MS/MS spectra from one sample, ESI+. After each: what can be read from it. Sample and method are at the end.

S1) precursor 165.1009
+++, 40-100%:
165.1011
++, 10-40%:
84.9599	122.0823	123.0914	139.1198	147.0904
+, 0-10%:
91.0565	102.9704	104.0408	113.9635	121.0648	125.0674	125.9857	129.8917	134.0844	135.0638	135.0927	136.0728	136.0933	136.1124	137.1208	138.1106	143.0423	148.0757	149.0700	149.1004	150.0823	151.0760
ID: Tentative composition C9H13N2O+. A better scan would help confirm this. Elutes at 2.3 min.

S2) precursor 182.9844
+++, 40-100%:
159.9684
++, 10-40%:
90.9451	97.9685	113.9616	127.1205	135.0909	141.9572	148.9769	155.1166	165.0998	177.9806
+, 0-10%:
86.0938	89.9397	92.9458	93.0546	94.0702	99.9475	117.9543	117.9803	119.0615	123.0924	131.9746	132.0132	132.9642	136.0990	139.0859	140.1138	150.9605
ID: Likely inorganic or metal-containing ion. A better scan would help confirm this. Elutes at 2.3 min.

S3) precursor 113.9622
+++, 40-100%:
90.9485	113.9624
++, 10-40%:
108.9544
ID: Likely inorganic or metal-containing ion. A better scan would help confirm this. Elutes at 2.3 min.

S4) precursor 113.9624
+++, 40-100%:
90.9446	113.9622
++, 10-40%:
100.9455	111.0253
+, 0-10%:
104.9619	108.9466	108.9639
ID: Likely inorganic or metal-containing ion. A better scan would help confirm this. Elutes at 2.3 min.

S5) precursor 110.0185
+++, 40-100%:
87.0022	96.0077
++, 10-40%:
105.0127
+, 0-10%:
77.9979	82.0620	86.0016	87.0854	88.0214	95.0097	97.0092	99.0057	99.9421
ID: Probably not a sample metabolite as such: magnesium adduct ion, MgC2H7O2Na+. Elutes at 2.3 min.

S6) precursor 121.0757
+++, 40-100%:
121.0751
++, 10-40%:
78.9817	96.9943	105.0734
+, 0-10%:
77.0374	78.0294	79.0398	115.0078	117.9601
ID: Tentative composition C7H9N2+. Elutes at 2.3 min.

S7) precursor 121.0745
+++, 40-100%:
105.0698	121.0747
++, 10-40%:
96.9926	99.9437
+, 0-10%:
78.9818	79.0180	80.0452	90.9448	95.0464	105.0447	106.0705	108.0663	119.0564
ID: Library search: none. No formula scored well. Elutes at 2.3 min.

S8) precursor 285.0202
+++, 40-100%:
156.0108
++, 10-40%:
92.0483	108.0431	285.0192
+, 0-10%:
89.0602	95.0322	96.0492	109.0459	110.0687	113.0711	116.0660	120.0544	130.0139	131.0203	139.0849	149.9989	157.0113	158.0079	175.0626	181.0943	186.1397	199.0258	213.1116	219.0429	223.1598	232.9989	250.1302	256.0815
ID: Likely Sulfachloropyridazine, Nc1ccc(S(=O)(=O)Nc2ccc(Cl)nn2)cc1 (C10H9ClN4O2S, [M+H]+). Likely class: Benzene and substituted derivatives. Elutes at 2.4 min.
Annotated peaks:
285.0192 C10H10ClN4O2S+ precursor
156.0108 C6H6NO2S+ (loss of C4H4ClN3)
108.0431 C6H6NO+ (loss of C4H4ClN3OS)
92.0483 C6H6N+ (loss of C4H4ClN3O2S)
Possible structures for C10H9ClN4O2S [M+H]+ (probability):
Sulfachloropyridazine, Nc1ccc(S(=O)(=O)Nc2ccc(Cl)nn2)cc1, p=89%
Sulfaclozine, Nc1ccc(S(=O)(=O)Nc2cncc(Cl)n2)cc1, p=4%
other, p=7%

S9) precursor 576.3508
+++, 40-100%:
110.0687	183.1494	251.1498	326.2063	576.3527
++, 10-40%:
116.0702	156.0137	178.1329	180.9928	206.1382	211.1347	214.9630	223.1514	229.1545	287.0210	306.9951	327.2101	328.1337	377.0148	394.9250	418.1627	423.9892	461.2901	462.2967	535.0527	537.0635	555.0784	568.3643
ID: Tentative composition C28H46N7O6+. Elutes at 2.5 min.
Annotated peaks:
576.3527 C28H46N7O6+ precursor
328.1337 C11H18N7O5+
229.1545 C11H21N2O3+
183.1494 C10H19N2O+
178.1329 C10H16N3+
116.0702 C5H10NO2+
Possible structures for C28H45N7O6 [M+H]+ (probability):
CC(C)CC(NC(=O)C1CCCN1C(=O)C(CC(C)C)NC(=O)C(N)Cc1cnc[nH]1)C(=O)N1CCCC1C(=O)O, p=12%
CC(C)CC(N)C(=O)NC(Cc1cnc[nH]1)C(=O)N1CCCC1C(=O)NC(CC(C)C)C(=O)N1CCCC1C(=O)O (in silico), p=8%
CCC(C)C(NC(=O)C1CCCN1C(=O)C(NC(=O)C(N)Cc1cnc[nH]1)C(C)CC)C(=O)N1CCCC1C(=O)O (in silico), p=3%
other, p=77%

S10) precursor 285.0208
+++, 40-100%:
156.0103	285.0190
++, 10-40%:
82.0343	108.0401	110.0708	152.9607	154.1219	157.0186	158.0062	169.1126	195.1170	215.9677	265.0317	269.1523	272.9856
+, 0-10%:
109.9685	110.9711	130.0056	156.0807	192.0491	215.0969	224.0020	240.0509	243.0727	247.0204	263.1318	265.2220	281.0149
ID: [M+H]+ of C10H9ClN4O2S; best candidate, uncertain: Sulfachloropyridazine, Nc1ccc(S(=O)(=O)Nc2ccc(Cl)nn2)cc1. Likely class: Benzene and substituted derivatives. Elutes at 2.6 min.
Annotated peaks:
285.0190 C10H10ClN4O2S+ precursor
224.0020 C9H7ClN3S+ (loss of CH3NO2)
156.0103 C6H6NO2S+ (loss of C4H4ClN3)
110.0708 C5H8N3+ (loss of C5H2ClNO2S)
109.9685 C4NOS+ (loss of C6H10ClN3O)
Possible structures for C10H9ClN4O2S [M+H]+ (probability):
Sulfachloropyridazine, Nc1ccc(S(=O)(=O)Nc2ccc(Cl)nn2)cc1, p=58%
Sulfaclozine, Nc1ccc(S(=O)(=O)Nc2cncc(Cl)n2)cc1, p=24%
other, p=18%

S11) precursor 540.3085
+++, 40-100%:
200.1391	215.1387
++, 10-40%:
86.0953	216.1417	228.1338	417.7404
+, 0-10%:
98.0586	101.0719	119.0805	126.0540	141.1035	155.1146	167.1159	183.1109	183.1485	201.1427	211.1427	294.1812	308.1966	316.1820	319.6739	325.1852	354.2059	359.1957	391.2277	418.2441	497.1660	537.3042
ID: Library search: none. No formula scored well. Low-mass fragments fit 141.1035 C7H13N2O+, 86.0953 C5H12N+. Elutes at 2.6 min.

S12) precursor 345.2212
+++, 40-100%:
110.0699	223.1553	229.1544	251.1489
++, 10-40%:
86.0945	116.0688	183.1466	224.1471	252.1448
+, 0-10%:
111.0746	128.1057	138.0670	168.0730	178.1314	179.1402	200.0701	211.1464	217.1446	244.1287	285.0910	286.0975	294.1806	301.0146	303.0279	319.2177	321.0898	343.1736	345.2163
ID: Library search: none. No formula scored well. Low-mass fragments fit 116.0688 C5H10NO2+, 86.0945 C5H12N+. Elutes at 2.6 min.

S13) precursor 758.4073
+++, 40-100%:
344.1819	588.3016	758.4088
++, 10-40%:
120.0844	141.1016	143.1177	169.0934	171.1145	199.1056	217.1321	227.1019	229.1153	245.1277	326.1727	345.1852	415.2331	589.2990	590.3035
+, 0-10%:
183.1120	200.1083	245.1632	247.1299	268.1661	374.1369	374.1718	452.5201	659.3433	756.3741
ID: Likely formula C37H55N7O10 ([M+H]+, ion C37H56N7O10+). Likely class: Carboxylic acids and derivatives. Elutes at 2.7 min.
Annotated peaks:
758.4088 C37H56N7O10+ precursor
659.3433 C32H47N6O9+ (loss of C5H9NO)
245.1632 C15H21N2O+
245.1277 C14H17N2O2+
217.1321 C13H17N2O+
183.1120 C9H15N2O2+
143.1177 C7H15N2O+
141.1016 C7H13N2O+
Possible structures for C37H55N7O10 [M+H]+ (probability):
CC(NC(=O)C(N)C(C)C)C(=O)N1CCCC1C(=O)NC(Cc1ccccc1)C(=O)N1CCCC1C(=O)NC(CCC(=O)O)C(=O)NC(C(=O)O)C(C)C (in silico), p=22%
other, p=78%

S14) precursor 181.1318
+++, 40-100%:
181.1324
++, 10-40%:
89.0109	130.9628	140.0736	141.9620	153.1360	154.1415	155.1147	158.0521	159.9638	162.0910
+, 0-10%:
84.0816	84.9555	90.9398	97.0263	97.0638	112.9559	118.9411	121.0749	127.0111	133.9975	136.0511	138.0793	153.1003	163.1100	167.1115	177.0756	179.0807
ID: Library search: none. No formula scored well. Neutral losses: CO to 153.1360, C2H4 to 153.1003. Low-mass fragments fit 84.0816 C5H10N+. Elutes at 2.7 min.

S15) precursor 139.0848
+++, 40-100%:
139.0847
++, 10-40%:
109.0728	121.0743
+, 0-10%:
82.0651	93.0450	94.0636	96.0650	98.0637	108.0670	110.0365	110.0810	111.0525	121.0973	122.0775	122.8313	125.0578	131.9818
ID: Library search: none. No formula scored well. Neutral losses: H2O to 121.0743, CH2O to 109.0728. Elutes at 2.7 min.

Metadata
Instrument: maXis 4G
Study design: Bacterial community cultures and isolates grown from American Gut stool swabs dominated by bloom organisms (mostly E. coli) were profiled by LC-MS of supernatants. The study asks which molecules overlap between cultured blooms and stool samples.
Sample metadata: run type: blank
Project: AMG Bloom Attack
Repository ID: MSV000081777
